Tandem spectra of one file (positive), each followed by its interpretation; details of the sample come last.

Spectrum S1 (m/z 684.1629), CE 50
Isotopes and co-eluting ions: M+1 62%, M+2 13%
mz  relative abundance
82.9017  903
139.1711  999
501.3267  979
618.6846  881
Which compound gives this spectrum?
Likely siloxane background ion. A better scan would help confirm this. RT 3.3 min.

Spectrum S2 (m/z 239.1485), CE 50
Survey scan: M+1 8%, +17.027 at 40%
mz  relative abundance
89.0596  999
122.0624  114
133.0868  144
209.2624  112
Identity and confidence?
[M+H]+ of C10H22O6; best candidate, uncertain: pentaethylene glycol, OCCOCCOCCOCCOCCO. RT 3.4 min.
Annotated peaks: 89.0596 = C4H9O2+ (C6H14O4 lost)
Structure candidates for C10H22O6 [M+H]+, most likely first: pentaethylene glycol, OCCOCCOCCOCCOCCO: 0.52; something else: 0.48

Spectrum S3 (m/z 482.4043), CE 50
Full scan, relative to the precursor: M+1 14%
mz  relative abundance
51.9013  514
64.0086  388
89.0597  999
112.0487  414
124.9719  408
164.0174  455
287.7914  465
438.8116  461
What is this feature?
Composition C25H56NO7+; not identified further. A better scan would help confirm this. Some main peaks are unassigned, so the spectrum may be mixed. RT 3.4 min.

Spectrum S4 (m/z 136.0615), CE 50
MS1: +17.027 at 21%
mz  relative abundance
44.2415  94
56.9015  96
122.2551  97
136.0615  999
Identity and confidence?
Composition C5H6N5+; not identified further. A better scan would help confirm this. RT 3.4 min.

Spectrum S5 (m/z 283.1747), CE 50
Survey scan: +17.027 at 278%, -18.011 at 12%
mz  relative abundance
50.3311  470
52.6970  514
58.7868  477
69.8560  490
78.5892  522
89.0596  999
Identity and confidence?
Composition C12H27O7+; not identified further. A better scan would help confirm this. Some main peaks are unassigned, so the spectrum may be mixed. RT 3.4 min.

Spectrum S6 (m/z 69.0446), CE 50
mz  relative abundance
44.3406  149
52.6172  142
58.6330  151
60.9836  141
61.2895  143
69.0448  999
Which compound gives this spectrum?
Composition C3H5N2+; not identified further. Possibly formed in the source. RT 3.4 min.

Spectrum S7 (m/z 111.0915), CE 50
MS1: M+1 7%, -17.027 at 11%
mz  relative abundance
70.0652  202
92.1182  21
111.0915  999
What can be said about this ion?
Composition C6H11N2+; not identified further. A better scan would help confirm this. RT 3.4 min.
Annotated peaks: 70.0652 = C4H8N+ (C2H3N lost); 111.0915 = C6H11N2+ precursor

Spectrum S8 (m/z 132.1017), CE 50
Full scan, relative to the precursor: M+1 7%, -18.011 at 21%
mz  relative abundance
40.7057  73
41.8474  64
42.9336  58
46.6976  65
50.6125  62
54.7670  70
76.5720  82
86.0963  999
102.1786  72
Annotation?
Likely formula C6H13NO2 ([M+H]+, ion C6H14NO2+). Likely class: Carboxylic acids and derivatives. A better scan would help confirm this. RT 3.4 min.
Annotated peaks: 86.0963 = C5H12N+ (CH2O2 lost)
Structure candidates for C6H13NO2 [M+H]+, most likely first: Isoleucine, CCC(C)C(N)C(=O)O: 0.30; Leucine, CC(C)CC(N)C(=O)O: 0.04; something else: 0.66

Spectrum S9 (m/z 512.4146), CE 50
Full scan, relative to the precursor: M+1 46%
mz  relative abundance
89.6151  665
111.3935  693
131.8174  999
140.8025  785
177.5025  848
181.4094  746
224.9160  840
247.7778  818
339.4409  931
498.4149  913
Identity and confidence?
Composition C26H58NO8+; not identified further. A better scan would help confirm this. Some main peaks are unassigned, so the spectrum may be mixed. RT 3.4 min.

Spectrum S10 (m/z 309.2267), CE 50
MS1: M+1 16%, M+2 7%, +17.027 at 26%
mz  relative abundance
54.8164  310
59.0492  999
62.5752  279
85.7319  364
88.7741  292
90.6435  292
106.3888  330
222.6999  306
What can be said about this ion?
Composition C15H33O6+; not identified further. A better scan would help confirm this. Some main peaks are unassigned, so the spectrum may be mixed. RT 3.4 min.

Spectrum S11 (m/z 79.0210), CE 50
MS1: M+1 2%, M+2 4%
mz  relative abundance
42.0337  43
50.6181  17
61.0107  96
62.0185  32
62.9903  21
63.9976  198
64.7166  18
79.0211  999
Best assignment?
[M+H]+ of C2H6OS, probably Dimethyl sulfoxide, C[S+](C)[O-]. RT 3.4 min.
Annotated peaks: 61.0107 = C2H5S+ (H2O lost); 62.9903 = CH3OS+ (CH4 lost); 79.0211 = C2H7OS+ precursor
Structure candidates for C2H6OS [M+H]+, most likely first: Dimethyl sulfoxide, C[S+](C)[O-]: 0.89; something else: 0.11

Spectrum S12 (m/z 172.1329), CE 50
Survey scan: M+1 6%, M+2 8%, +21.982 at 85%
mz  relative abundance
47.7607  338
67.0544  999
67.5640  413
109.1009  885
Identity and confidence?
Composition C9H18NO2+; not identified further. RT 3.4 min.
Annotated peaks: 67.0544 = C5H7+ (C4H11NO2 lost); 109.1009 = C8H13+ (CH5NO2 lost)

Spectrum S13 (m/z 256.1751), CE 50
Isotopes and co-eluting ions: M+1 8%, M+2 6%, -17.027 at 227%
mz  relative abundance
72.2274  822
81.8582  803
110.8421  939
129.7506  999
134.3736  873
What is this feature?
Composition C10H26NO6+; not identified further. This ion alone may not settle the call. Some main peaks are unassigned, so the spectrum may be mixed. RT 3.4 min.

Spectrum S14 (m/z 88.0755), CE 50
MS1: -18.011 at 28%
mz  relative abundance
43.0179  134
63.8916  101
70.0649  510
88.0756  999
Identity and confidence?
Likely formula C4H9NO ([M+H]+, ion C4H10NO+). RT 3.4 min.
Annotated peaks: 43.0179 = C2H3O+ (C2H7N lost); 70.0649 = C4H8N+ (H2O lost); 88.0756 = C4H10NO+ precursor
Structure candidates for C4H9NO [M+H]+, most likely first: 2-(1-Aziridinyl)ethanol, OCCN1CC1: 0.32; something else: 0.68

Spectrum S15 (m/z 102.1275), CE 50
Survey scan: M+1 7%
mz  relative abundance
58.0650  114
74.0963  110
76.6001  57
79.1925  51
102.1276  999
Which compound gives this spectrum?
Likely formula C6H15N ([M+H]+, ion C6H16N+). Likely class: Organonitrogen compounds. RT 3.4 min.
Annotated peaks: 58.0650 = C3H8N+ (C3H8 lost); 74.0963 = C4H12N+ (C2H4 lost); 102.1276 = C6H16N+ precursor
Structure candidates for C6H15N [M+H]+, most likely first: Triethylamine, CCN(CC)CC: 0.45; something else: 0.55

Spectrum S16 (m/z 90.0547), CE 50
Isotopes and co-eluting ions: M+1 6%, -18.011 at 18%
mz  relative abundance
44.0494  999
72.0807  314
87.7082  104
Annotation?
[M+H]+ of C3H7NO2; best candidate, uncertain: Alanine, CC(N)C(=O)O. Likely class: Carboxylic acids and derivatives. RT 3.4 min.
Annotated peaks: 44.0494 = C2H6N+ (CH2O2 lost)
Structure candidates for C3H7NO2 [M+H]+, most likely first: Alanine, CC(N)C(=O)O: 0.51; Sarcosine, CNCC(=O)O: 0.13; something else: 0.36

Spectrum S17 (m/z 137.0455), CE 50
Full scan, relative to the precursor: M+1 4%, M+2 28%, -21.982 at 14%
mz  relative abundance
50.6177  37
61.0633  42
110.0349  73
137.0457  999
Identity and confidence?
Composition C5H5N4O+; not identified further. A better scan would help confirm this. RT 3.4 min.

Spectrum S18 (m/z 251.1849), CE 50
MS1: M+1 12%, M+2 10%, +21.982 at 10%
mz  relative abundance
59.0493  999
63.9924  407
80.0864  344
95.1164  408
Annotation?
Tentative composition C12H27O5+. Some main peaks are unassigned, so the spectrum may be mixed. RT 3.4 min.

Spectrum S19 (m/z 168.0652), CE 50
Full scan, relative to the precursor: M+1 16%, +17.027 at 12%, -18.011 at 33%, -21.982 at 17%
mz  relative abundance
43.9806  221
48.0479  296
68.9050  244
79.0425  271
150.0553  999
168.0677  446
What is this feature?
Likely formula C8H9NO3 ([M+H]+, ion C8H10NO3+). RT 3.4 min.
Annotated peaks: 79.0425 = C5H5N+•; 150.0553 = C8H8NO2+ (H2O lost)
Structure candidates for C8H9NO3 [M+H]+, most likely first: 5-ethyl-4-oxo-1H-pyridine-3-carboxylic acid, CCc1c[nH]cc(C(=O)O)c1=O: 0.10; Pyridoxal, Cc1ncc(CO)c(C=O)c1O: 0.03; something else: 0.87

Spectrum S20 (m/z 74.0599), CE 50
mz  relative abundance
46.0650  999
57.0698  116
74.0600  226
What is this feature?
Likely formula C3H7NO ([M+H]+, ion C3H8NO+). The spectrum may be mixed. RT 3.4 min.
Annotated peaks: 46.0650 = C2H8N+ (CO lost); 74.0600 = C3H8NO+ precursor
Structure candidates for C3H7NO [M+H]+, most likely first: Dimethylformamide, CN(C)C=O: 0.49; N-Methylacetamide, CNC(C)=O: 0.11; something else: 0.40

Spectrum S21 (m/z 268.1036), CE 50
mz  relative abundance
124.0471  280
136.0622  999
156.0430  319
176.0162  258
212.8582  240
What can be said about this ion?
Tentative composition C10H14N5O4+. RT 3.4 min.
Annotated peaks: 136.0622 = C5H6N5+ (C5H8O4 lost)
Structure candidates for C10H13N5O4 [M+H]+, most likely first: 2-(hydroxymethyl)-5-(2-imino-1H-purin-9-yl)oxolane-3,4-diol, N=c1nc2c(c[nH]1)ncn2C1OC(CO)C(O)C1O: 0.25; something else: 0.75

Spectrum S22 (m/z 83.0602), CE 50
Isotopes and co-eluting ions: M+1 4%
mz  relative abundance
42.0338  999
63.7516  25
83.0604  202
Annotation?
Composition C4H7N2+; not identified further. A better scan would help confirm this. RT 3.4 min.
Annotated peaks: 42.0338 = C2H4N+ (C2H3N lost); 83.0604 = C4H7N2+ precursor

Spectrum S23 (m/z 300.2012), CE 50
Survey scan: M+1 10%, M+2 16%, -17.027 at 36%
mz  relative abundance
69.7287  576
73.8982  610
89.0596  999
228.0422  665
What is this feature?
Tentative composition C12H30NO7+. A better scan would help confirm this. Some main peaks are unassigned, so the spectrum may be mixed. RT 3.4 min.

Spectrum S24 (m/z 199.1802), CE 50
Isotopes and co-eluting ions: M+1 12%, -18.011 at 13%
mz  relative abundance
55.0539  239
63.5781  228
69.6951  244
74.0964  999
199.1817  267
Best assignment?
Likely formula C11H22N2O ([M+H]+, ion C11H23N2O+). Likely class: Organic carbonic acids and derivatives. A better scan would help confirm this. RT 3.4 min.
Annotated peaks: 55.0539 = C4H7+ (C7H16N2O lost); 74.0964 = C4H12N+ (C7H11NO lost); 199.1817 = C11H23N2O+ precursor
Structure candidates for C11H22N2O [M+H]+, most likely first: 3-cyclohexyl-1,1-diethylurea, CCN(CC)C(=O)NC1CCCCC1: 0.18; something else: 0.82

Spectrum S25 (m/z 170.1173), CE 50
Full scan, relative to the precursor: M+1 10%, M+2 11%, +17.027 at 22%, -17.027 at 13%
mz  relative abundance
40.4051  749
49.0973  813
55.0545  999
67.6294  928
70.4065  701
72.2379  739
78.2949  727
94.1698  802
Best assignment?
Composition C9H16NO2+; not identified further. A better scan would help confirm this. Some main peaks are unassigned, so the spectrum may be mixed. RT 3.4 min.

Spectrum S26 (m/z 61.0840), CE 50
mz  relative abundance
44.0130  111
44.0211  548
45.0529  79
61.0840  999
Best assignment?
Tentative composition C3H10N+. The selected precursor is its M+1 isotope peak. The spectrum may be mixed. RT 3.4 min.

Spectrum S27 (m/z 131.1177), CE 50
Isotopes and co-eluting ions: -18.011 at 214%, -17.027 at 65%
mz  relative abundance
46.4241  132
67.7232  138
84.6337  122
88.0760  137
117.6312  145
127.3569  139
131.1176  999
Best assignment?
Composition C6H15N2O+; not identified further. A better scan would help confirm this. RT 3.4 min.

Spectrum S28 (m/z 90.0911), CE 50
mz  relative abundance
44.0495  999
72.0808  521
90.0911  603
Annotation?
Likely formula C4H11NO ([M+H]+, ion C4H12NO+). Likely class: Organonitrogen compounds. The spectrum may be mixed. RT 3.4 min.
Annotated peaks: 44.0495 = C2H6N+ (C2H6O lost); 72.0808 = C4H10N+ (H2O lost); 90.0911 = C4H12NO+ precursor
Structure candidates for C4H11NO [M+H]+, most likely first: 2-(ethylamino)ethanol, CCNCCO: 0.27; Dimethylethanolamine, CN(C)CCO: 0.25; 3-(methylamino)propan-1-ol, CNCCCO: 0.05; something else: 0.43

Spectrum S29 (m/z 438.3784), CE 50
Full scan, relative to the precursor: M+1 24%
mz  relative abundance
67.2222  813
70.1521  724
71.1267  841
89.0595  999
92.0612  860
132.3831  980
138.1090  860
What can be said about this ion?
Tentative composition C23H52NO6+. A better scan would help confirm this. Some main peaks are unassigned, so the spectrum may be mixed. RT 3.4 min.

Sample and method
Source: Homo sapiens (uninfected)
Instrument: Thermo Orbitrap Exploris 240
This injection: time: 8 h; treatment: vehicle (DMSO); health: uninfected; material: red blood cells; chromatography: HILIC; Atlantis Premier BEH Z-HILIC (100 x 2.1mm, 1.7um)
Dataset: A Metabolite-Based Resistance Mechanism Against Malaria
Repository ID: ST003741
